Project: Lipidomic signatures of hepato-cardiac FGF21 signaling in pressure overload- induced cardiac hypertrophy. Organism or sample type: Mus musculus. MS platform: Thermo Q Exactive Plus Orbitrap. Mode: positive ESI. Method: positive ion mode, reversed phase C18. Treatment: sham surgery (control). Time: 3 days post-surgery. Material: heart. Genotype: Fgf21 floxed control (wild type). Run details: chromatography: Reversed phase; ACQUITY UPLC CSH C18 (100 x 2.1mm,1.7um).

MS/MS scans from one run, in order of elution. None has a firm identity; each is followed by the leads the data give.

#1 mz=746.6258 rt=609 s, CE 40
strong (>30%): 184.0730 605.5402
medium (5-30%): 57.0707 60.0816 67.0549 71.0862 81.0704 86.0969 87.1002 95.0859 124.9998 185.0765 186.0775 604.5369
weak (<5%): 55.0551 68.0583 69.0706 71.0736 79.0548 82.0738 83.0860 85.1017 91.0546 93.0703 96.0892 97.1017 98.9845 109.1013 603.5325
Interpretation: Likely the lipid SM 37:1;O2 (C42H85N2O6P, [M+H]+). The selected precursor is its M+1 isotope peak. Estimated probability 0.70. The spectrum may be mixed.

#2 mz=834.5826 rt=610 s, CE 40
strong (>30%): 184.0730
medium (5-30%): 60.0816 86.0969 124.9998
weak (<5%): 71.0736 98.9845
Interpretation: Main product ions: 184.0730 C5H15NO4P+, 124.9998 C2H6O4P+, 86.0969 C5H12N+, 60.0816 C3H10N+. A weak lead: PC 36:2;O3, C44H84NO11P, [M+H]+. Estimated probability 0.53. The spectrum may be mixed.

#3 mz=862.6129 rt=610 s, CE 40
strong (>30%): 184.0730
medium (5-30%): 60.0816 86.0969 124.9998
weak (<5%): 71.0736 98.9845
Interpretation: Low-mass fragments fit 86.0969 C5H12N+, 60.0816 C3H10N+. Formula: undetermined. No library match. The spectrum may be mixed.

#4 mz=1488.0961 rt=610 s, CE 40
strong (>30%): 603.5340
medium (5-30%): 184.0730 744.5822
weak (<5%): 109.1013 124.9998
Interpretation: Ion formula C82H157N2O16P2+; adduct and structure open. This ion alone may not settle the call. Some main peaks are unassigned, so the spectrum may be mixed.

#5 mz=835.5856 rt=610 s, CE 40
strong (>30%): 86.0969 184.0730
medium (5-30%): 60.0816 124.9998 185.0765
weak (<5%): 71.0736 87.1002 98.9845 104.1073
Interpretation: Low-mass fragments fit 86.0969 C5H12N+, 60.0816 C3H10N+. Formula: undetermined. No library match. The spectrum may be mixed.

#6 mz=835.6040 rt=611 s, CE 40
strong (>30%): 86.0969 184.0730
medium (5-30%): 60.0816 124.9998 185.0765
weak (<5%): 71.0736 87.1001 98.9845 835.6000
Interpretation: Low-mass fragments fit 86.0969 C5H12N+, 60.0816 C3H10N+. Formula: undetermined. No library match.

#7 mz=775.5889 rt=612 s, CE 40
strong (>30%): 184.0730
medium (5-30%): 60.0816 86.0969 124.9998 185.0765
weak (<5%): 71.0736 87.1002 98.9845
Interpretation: Low-mass fragments fit 86.0969 C5H12N+, 60.0816 C3H10N+. Formula: undetermined. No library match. The spectrum may be mixed.

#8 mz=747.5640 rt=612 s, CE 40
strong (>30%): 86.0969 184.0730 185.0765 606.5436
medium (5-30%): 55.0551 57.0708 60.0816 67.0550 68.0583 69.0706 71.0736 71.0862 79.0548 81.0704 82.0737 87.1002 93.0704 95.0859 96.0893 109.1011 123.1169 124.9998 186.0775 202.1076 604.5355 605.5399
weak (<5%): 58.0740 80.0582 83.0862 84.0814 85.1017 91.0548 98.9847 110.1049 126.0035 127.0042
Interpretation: Fragments: 184.0730 C5H15NO4P+, 86.0969 C5H12N+, 81.0704 C6H9+, 67.0550 C5H7+. Tentative composition C40H80N2O8P+. Estimated probability 0.51.
